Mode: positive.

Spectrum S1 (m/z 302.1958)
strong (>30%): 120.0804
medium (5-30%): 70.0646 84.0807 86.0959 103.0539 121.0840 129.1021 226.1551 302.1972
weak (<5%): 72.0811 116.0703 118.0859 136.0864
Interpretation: Fragments with one fitting formula: 86.0959 C5H12N+, 84.0807 C5H10N+, 70.0646 C4H8N+. Commonly read as 84.0807 (lysine or pipecolate immonium), 70.0646 (proline immonium), though other structures fit. Ranked ion formulas (unconfirmed): C15H28NO5+ (65% of fragment height). The first would be C15H27NO5 as [M+H]+. RT 4.6 min.

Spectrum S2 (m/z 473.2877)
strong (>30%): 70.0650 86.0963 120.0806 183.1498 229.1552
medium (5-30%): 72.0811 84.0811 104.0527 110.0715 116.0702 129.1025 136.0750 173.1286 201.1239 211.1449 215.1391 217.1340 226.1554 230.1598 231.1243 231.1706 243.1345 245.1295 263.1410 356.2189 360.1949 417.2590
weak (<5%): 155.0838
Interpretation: Fragments with one fitting formula: 129.1025 C6H13N2O+, 116.0702 C5H10NO2+, 86.0963 C5H12N+, 84.0811 C5H10N+, 70.0650 C4H8N+. Commonly read as 86.0963 (leucine or isoleucine immonium), 70.0650 (proline immonium), though other structures fit. RT 4.7 min.

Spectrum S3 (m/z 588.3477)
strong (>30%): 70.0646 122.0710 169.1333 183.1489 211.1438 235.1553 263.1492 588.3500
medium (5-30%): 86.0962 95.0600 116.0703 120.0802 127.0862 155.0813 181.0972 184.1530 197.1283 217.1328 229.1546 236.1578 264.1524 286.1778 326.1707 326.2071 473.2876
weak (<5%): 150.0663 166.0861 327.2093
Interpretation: Ion C29H46N7O6+, likely [M+H]+ of C29H45N7O6; structure open. RT 4.5 min.

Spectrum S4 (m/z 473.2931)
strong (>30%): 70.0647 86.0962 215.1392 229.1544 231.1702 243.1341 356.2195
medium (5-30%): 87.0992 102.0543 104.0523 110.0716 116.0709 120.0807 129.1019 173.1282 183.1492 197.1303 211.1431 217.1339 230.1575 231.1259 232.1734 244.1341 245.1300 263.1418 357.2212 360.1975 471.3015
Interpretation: Fragments with one fitting formula: 129.1019 C6H13N2O+, 116.0709 C5H10NO2+, 102.0543 C4H8NO2+, 86.0962 C5H12N+, 70.0647 C4H8N+. Commonly read as 86.0962 (leucine or isoleucine immonium), 70.0647 (proline immonium), though other structures fit. RT 4.7 min.

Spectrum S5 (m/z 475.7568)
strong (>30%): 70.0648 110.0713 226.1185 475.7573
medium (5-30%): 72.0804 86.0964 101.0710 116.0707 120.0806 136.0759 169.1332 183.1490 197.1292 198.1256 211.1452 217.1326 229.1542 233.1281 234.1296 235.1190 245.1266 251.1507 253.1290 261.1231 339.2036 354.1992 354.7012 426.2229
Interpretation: Fragments with one fitting formula: 136.0759 C8H10NO+, 116.0707 C5H10NO2+, 110.0713 C5H8N3+, 86.0964 C5H12N+, 70.0648 C4H8N+. Commonly read as 136.0759 (tyrosine immonium), 110.0713 (histidine immonium), 86.0964 (leucine or isoleucine immonium), though other structures fit. RT 4.5 min.

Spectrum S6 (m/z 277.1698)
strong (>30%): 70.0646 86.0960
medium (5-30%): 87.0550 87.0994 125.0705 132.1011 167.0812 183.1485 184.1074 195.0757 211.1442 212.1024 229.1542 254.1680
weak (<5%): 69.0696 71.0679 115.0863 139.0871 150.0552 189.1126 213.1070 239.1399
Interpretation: Fragments with one fitting formula: 87.0550 C3H7N2O+, 86.0960 C5H12N+, 70.0646 C4H8N+. Commonly read as 86.0960 (leucine or isoleucine immonium), 70.0646 (proline immonium), though other structures fit. Ranked ion formulas (unconfirmed): C19H21N2+ (29% of fragment height). RT 4.4 min.

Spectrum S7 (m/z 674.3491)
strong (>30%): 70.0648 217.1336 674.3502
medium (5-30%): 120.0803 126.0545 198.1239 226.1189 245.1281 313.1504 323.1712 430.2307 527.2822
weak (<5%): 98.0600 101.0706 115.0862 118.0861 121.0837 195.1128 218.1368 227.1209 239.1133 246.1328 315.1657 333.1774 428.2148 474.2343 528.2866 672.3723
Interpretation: [M+H]+ of C32H47N7O9; probably CC(C)C(NC(=O)C(CO)NC(=O)C(CCC(N)=O)NC(=O)C1CCCN1C(=O)C1CCCN1C(=O)C(N)Cc1ccccc1)C(=O)O or a near isomer. Likely class: Polypeptides. RT 4.5 min.
Ranked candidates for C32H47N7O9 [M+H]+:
CC(C)C(NC(=O)C(CO)NC(=O)C(CCC(N)=O)NC(=O)C1CCCN1C(=O)C1CCCN1C(=O)C(N)Cc1ccccc1)C(=O)O, p=0.77
other, p=0.23

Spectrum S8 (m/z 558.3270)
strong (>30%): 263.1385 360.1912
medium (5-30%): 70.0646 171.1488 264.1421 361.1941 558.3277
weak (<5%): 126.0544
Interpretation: [M+H]+ of C29H43N5O6; probably CC(C)C(N)C(=O)NC(C(=O)N1CCCC1C(=O)N1CCCC1C(=O)NC(Cc1ccccc1)C(=O)O)C(C)C or a near isomer. Likely class: Polypeptides. RT 4.6 min.
Ranked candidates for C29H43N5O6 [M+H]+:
CC(C)C(N)C(=O)NC(C(=O)N1CCCC1C(=O)N1CCCC1C(=O)NC(Cc1ccccc1)C(=O)O)C(C)C, p=0.79
other, p=0.21

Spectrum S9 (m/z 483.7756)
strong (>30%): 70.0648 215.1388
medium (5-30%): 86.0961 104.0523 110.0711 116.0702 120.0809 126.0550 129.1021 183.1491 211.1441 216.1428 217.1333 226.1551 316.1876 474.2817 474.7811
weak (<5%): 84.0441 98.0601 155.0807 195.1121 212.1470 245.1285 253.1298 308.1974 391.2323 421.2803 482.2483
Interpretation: Fragments with one fitting formula: 129.1021 C6H13N2O+, 116.0702 C5H10NO2+, 110.0711 C5H8N3+, 86.0961 C5H12N+, 70.0648 C4H8N+. Commonly read as 86.0961 (leucine or isoleucine immonium), 70.0648 (proline immonium), though other structures fit. RT 4.6 min.

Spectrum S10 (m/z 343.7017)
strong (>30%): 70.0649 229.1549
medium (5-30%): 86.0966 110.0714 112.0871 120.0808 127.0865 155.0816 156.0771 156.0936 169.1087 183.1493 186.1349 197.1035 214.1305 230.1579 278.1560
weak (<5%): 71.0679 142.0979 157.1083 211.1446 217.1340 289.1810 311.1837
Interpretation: Fragments with one fitting formula: 127.0865 C6H11N2O+, 86.0966 C5H12N+, 70.0649 C4H8N+. Commonly read as 70.0649 (proline immonium), though other structures fit. RT 4.7 min.

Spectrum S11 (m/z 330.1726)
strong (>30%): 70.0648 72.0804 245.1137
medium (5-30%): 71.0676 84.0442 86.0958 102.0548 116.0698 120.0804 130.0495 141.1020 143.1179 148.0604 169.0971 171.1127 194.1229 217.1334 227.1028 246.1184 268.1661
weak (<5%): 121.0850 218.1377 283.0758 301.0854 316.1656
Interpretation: Fragments with one fitting formula: 141.1020 C7H13N2O+, 102.0548 C4H8NO2+, 84.0442 C4H6NO+, 72.0804 C4H10N+, 70.0648 C4H8N+. Commonly read as 70.0648 (proline immonium), though other structures fit. RT 4.5 min.

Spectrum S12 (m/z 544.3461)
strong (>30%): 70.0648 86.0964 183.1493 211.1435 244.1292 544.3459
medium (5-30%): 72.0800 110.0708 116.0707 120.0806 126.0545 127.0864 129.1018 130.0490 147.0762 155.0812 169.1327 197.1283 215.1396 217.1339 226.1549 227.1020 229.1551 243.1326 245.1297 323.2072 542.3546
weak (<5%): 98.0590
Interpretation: Fragments with one fitting formula: 155.0812 C7H11N2O2+, 147.0762 C5H11N2O3+, 129.1018 C6H13N2O+, 86.0964 C5H12N+, 70.0648 C4H8N+. Commonly read as 86.0964 (leucine or isoleucine immonium), 70.0648 (proline immonium), though other structures fit. RT 4.6 min.

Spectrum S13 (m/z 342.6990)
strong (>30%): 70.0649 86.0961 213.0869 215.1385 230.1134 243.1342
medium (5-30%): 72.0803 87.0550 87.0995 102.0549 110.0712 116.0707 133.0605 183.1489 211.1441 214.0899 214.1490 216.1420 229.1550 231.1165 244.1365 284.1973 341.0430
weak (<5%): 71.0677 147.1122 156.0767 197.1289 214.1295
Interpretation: Fragments with one fitting formula: 110.0712 C5H8N3+, 102.0549 C4H8NO2+, 86.0961 C5H12N+, 72.0803 C4H10N+, 70.0649 C4H8N+. Commonly read as 86.0961 (leucine or isoleucine immonium), 70.0649 (proline immonium), though other structures fit. RT 4.6 min.

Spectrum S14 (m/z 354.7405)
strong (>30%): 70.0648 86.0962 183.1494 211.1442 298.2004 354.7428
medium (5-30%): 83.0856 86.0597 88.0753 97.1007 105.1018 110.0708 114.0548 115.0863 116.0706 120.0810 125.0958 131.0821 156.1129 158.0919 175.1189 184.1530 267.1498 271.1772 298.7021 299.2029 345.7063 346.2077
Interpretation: Fragments with one fitting formula: 116.0706 C5H10NO2+, 97.1007 C7H13+, 86.0962 C5H12N+, 86.0597 C4H8NO+, 70.0648 C4H8N+. Commonly read as 86.0962 (leucine or isoleucine immonium), 70.0648 (proline immonium), though other structures fit. RT 4.7 min.

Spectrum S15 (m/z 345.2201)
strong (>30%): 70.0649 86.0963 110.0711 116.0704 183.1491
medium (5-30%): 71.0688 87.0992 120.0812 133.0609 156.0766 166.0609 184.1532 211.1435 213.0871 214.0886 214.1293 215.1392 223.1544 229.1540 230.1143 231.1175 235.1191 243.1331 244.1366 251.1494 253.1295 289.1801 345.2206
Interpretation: Fragments with one fitting formula: 116.0704 C5H10NO2+, 110.0711 C5H8N3+, 86.0963 C5H12N+, 70.0649 C4H8N+. Commonly read as 110.0711 (histidine immonium), 86.0963 (leucine or isoleucine immonium), 70.0649 (proline immonium), though other structures fit. RT 4.6 min.

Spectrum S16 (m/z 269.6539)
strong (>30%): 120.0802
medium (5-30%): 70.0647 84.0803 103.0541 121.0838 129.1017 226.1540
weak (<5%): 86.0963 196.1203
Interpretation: Not annotated. RT 4.4 min.

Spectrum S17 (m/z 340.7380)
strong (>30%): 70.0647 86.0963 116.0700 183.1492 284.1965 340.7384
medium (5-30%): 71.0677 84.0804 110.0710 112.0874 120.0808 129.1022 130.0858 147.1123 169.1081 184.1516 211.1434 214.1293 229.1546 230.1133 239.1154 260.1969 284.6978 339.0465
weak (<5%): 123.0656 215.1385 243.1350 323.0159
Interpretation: Fragments with one fitting formula: 129.1022 C6H13N2O+, 116.0700 C5H10NO2+, 86.0963 C5H12N+, 84.0804 C5H10N+, 70.0647 C4H8N+. Commonly read as 86.0963 (leucine or isoleucine immonium), 84.0804 (lysine or pipecolate immonium), 70.0647 (proline immonium), though other structures fit. RT 4.6 min.

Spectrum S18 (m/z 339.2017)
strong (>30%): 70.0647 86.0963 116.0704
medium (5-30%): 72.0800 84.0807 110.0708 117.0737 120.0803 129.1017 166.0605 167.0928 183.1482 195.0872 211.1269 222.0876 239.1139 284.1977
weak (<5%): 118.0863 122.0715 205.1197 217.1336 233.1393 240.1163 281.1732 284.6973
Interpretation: Fragments with one fitting formula: 129.1017 C6H13N2O+, 116.0704 C5H10NO2+, 110.0708 C5H8N3+, 86.0963 C5H12N+, 70.0647 C4H8N+. Commonly read as 110.0708 (histidine immonium), 86.0963 (leucine or isoleucine immonium), 70.0647 (proline immonium), though other structures fit. Ranked ion formulas (unconfirmed): C16H27N4O4+ (89% of fragment height). RT 4.5 min.

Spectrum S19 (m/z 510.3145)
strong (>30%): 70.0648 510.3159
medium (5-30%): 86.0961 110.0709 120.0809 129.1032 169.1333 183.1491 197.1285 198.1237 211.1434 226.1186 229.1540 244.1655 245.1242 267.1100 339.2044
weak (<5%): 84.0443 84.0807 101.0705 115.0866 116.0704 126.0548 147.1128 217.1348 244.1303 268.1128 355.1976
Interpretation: Fragments with one fitting formula: 169.1333 C9H17N2O+, 116.0704 C5H10NO2+, 110.0709 C5H8N3+, 86.0961 C5H12N+, 70.0648 C4H8N+. Commonly read as 110.0709 (histidine immonium), 86.0961 (leucine or isoleucine immonium), 70.0648 (proline immonium), though other structures fit. RT 4.5 min.

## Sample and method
Species: Burkholderia
Mass spectrometer: impact
Run details: strain: Burkholderia thailandensis E264; medium: LB; time: 24 h; extract: solid-phase extraction
Title: Burkholderia trimethoprim LB
Keywords: Burkholderia, Trimethoprim
